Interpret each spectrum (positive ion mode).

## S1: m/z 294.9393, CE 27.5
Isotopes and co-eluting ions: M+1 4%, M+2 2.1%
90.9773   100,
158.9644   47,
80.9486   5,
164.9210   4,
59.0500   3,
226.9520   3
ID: Likely inorganic or metal-containing ion. Confidence 0.80. Elutes at 6.9 min.

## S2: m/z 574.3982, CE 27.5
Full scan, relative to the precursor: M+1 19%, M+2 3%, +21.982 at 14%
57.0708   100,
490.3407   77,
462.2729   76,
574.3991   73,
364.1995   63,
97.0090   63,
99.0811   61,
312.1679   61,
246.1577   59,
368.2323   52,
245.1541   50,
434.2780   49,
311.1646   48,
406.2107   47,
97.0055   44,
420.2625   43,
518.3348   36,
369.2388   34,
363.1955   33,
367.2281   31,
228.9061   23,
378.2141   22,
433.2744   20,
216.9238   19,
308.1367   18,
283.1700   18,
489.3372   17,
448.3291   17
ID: Best ion formula, uncertain: C38H53O4+. What was isolated is the M+1 isotope of that ion. Elutes at 7.0 min.

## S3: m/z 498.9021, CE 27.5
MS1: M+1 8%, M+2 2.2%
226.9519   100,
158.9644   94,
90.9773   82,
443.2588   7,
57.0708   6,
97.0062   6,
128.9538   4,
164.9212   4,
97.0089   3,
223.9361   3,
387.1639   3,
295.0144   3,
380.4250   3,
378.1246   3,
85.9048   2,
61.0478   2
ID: Reads as salt cluster ion (C7H3O10F6Na6+). Confidence 0.96. Elutes at 6.9 min.

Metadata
Species: Homo sapiens
Acquired on: Thermo Q Exactive Orbitrap
Extract: hexane phase
Material: Adipocyte spheroids
Treatment: adipogenic differentiation cocktail
Time: day 6
Strain: TERT-hWA
Method: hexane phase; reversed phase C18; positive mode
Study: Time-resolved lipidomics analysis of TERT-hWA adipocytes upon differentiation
